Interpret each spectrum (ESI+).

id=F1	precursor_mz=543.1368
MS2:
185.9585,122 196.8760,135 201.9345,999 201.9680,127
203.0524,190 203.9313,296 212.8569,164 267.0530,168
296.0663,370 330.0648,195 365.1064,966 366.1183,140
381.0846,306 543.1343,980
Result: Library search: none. No formula scored well. Losses from the precursor: C6H10O5 to 381.0846. RT 16 s.

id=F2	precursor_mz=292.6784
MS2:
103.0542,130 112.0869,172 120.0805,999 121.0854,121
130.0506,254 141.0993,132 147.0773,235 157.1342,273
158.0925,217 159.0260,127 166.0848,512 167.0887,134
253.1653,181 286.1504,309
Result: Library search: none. No formula scored well. RT 30 s.

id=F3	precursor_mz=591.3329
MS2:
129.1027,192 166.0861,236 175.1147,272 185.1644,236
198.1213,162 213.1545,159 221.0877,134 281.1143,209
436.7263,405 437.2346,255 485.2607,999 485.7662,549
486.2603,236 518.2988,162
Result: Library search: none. No formula scored well. RT 60 s.

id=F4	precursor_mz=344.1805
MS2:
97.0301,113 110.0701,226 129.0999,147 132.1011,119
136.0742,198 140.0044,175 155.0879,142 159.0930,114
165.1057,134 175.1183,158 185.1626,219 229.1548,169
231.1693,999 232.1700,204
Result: The ion is C15H26N3O6+. This ion alone may not settle the call. RT 68 s.

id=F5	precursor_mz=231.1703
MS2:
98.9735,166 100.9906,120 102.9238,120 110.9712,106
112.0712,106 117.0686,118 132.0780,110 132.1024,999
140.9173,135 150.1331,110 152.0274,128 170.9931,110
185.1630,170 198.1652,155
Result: C11H23N2O3+; most likely C11H22N2O3 as [M+H]+. No structure assigned. Some main peaks are unassigned, so the spectrum may be mixed. RT 69 s.

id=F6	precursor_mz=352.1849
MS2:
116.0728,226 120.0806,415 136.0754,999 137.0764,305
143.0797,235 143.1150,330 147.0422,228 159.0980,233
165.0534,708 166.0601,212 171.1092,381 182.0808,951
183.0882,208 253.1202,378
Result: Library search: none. No formula scored well. RT 74 s.

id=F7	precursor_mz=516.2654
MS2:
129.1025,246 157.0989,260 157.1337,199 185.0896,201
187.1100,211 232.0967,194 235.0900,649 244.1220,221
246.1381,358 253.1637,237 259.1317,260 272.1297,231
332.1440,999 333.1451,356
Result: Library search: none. No formula scored well. Small ions: 157.1337 C8H17N2O+. RT 75 s.

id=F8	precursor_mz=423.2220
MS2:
119.0483,42(C8H7O+) 120.0795,68 136.0750,999(C8H10NO+) 137.0784,131
147.0405,37 147.0779,86 148.0642,40 173.0876,45
179.1212,39 185.1292,42(C9H17N2O2+) 249.1580,297(C14H21N2O2+) 250.1599,65
277.1547,71(C15H21N2O3+) 282.1384,38
Result: Best ion formula, uncertain: C20H31N4O6+. RT 79 s.
Structure candidates for C20H30N4O6 [M+H]+, most likely first: Tyr-Leu-Gln, CC(C)CC(NC(=O)C(N)Cc1ccc(O)cc1)C(=O)NC(CCC(N)=O)C(=O)O: 0.07; Leu-Tyr-Gln, CC(C)CC(N)C(=O)NC(Cc1ccc(O)cc1)C(=O)NC(CCC(N)=O)C(=O)O: 0.04; something else: 0.89

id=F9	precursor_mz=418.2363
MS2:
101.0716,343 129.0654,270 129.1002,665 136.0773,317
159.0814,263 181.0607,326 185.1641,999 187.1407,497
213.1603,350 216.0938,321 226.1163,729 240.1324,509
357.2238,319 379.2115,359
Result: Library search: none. No formula scored well. Small ions: 129.0654 C5H9N2O2+, 101.0716 C4H9N2O+. RT 79 s.

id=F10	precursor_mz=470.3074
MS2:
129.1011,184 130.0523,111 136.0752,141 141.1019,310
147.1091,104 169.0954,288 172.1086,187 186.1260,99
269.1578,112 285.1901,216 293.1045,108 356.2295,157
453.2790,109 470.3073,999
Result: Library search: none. No formula scored well. Losses from the precursor: NH3 to 453.2790. RT 83 s.

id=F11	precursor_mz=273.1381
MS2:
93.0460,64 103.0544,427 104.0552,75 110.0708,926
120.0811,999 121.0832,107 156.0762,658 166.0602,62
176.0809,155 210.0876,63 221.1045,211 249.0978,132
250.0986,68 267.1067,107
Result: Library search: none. No formula scored well. Small ions: 103.0544 C8H7+. RT 84 s.

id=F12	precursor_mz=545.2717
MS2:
110.0731,349 120.0816,511 156.0767,999(C6H10N3O2+) 169.1306,283
189.0850,217 209.0914,235(C10H13N2O3+) 233.1641,338(C14H21N2O+) 243.1269,196
249.0962,312 261.1548,329(C10H21N4O4+) 267.1072,452(C11H15N4O4+) 285.1192,336(C11H17N4O5+)
398.2038,264(C17H28N5O6+) 545.2734,549(precursor)
Result: Best ion formula, uncertain: C26H37N6O7+. RT 86 s.

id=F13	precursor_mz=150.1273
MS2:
58.9221,68 90.9776,72 106.0625,81 120.0813,178
122.0737,71 122.0957,68(C8H12N+ (C2H4 lost)) 122.9614,71 133.0403,77
134.0967,274(C9H12N+ (CH4 lost)) 134.1375,72 135.1037,999(C9H13N+•) 136.1122,68(C9H14N+ (CH2 lost))
137.1065,68 150.1257,259(precursor)
Result: Best ion formula, uncertain: C10H16N+. The call may need more than this one scan. RT 86 s.

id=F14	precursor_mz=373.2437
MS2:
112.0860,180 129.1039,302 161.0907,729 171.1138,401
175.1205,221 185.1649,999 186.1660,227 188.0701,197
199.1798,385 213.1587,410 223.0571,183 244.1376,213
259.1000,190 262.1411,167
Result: Best ion formula, uncertain: C17H33N4O5+. RT 89 s.

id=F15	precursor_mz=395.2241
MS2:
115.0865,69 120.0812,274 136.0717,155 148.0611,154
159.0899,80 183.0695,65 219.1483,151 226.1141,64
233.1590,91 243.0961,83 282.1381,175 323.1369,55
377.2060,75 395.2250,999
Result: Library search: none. No formula scored well. Small ions: 115.0865 C5H11N2O+. RT 90 s.

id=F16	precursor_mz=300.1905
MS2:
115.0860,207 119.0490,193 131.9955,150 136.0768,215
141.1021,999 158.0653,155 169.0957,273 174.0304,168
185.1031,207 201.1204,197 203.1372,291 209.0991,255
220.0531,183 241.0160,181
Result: Best ion formula, uncertain: C14H26N3O4+. This scan alone may not settle the call. RT 96 s.

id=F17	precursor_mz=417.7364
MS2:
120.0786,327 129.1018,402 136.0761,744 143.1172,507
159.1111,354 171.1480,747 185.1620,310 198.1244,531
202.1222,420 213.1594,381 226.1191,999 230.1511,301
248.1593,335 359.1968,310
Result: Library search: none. No formula scored well. Small ions: 136.0761 C8H10NO+. RT 97 s.

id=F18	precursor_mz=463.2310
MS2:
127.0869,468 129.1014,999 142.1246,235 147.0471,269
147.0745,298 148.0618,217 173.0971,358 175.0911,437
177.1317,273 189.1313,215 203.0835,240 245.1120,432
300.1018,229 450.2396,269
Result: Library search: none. No formula scored well. Small ions: 127.0869 C6H11N2O+. RT 97 s.

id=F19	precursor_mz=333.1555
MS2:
118.0660,202(C8H8N+) 129.1032,203 130.0658,443(C9H8N+) 132.0807,276(C9H10N+)
144.0828,259 146.0601,440(C9H8NO+) 153.0637,203 159.0919,408(C10H11N2+)
170.0588,386(C11H8NO+) 171.0615,192 188.0704,999(C11H10NO2+) 270.1238,303(C15H16N3O2+ (CH5NO2 lost))
271.1067,214(C15H15N2O3+ (CH6N2O lost)) 315.1442,331(C16H19N4O3+ (H2O lost))
Result: Best ion formula, uncertain: C16H21N4O4+. Class: Carboxylic acids and derivatives. RT 102 s.
Structure candidates for C16H20N4O4 [M+H]+, most likely first: NC(=O)C(N)CCC(=O)NC(Cc1c[nH]c2ccccc12)C(=O)O: 0.21; Glutaminyl-tryptophan, NC(=O)CCC(N)C(=O)NC(Cc1c[nH]c2ccccc12)C(=O)O: 0.05; CC(N)C(=O)NCC(=O)NC(Cc1c[nH]c2ccccc12)C(=O)O: 0.03; something else: 0.71

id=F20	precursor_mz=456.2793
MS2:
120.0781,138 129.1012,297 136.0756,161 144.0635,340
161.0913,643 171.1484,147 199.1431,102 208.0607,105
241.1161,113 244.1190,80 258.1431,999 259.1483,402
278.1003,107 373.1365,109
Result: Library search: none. No formula scored well. Small ions: 161.0913 C6H13N2O3+. RT 103 s.

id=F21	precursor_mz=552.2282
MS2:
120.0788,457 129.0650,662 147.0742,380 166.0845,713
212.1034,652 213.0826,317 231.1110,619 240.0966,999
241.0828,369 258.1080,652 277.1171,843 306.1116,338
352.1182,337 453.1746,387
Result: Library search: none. No formula scored well. Small ions: 129.0650 C5H9N2O2+. RT 111 s.

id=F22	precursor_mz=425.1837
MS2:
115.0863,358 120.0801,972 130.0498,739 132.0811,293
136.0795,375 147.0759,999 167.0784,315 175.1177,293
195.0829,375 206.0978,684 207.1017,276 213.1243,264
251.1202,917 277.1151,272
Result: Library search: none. No formula scored well. Small ions: 147.0759 C5H11N2O3+, 132.0811 C9H10N+, 130.0498 C5H8NO3+, 115.0863 C5H11N2O+. RT 112 s.

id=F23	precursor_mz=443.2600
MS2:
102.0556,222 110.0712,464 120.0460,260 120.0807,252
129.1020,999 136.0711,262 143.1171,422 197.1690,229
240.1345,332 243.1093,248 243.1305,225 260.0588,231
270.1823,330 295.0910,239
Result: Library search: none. No formula scored well. Small ions: 102.0556 C4H8NO2+. RT 135 s.

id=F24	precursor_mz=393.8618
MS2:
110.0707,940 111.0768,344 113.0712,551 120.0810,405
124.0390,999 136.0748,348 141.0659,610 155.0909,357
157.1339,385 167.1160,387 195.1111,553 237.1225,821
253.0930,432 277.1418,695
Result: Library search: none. No formula scored well. Small ions: 157.1339 C8H17N2O+, 113.0712 C5H9N2O+, 110.0707 C5H8N3+. RT 140 s.

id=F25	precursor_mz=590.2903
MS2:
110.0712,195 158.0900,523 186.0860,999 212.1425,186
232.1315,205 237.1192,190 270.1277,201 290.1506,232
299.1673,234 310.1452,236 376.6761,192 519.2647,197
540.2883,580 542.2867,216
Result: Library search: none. No formula scored well. Losses from the precursor: CH4S to 542.2867. RT 140 s.

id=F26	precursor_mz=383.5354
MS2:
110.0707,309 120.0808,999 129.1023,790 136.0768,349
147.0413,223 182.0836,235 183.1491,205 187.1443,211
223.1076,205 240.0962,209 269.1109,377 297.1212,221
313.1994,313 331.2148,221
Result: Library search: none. No formula scored well. Small ions: 110.0707 C5H8N3+. RT 143 s.

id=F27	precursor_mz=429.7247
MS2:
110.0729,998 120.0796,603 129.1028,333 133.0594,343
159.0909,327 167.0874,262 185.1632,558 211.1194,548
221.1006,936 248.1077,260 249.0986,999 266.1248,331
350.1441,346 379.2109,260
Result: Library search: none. No formula scored well. Small ions: 159.0909 C10H11N2+. RT 144 s.

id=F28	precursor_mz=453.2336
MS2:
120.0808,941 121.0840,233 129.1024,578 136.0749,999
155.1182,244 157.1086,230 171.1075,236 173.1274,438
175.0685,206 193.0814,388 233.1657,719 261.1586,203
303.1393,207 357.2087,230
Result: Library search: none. No formula scored well. Small ions: 155.1182 C8H15N2O+. RT 145 s.

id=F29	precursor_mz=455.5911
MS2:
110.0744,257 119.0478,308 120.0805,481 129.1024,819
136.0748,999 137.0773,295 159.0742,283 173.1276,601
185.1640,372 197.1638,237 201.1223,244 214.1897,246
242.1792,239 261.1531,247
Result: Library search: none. No formula scored well. RT 148 s.

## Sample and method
Source: Mus musculus
Instrument: maXis
Study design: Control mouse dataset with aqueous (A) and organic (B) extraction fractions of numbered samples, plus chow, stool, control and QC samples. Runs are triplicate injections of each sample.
Preparation in this study: Aqueous and organic extraction fractions; LC-MS on a Bruker maXis QTOF.
Extract: aqueous
Data set: Mouse dataset
Keywords: Mouse
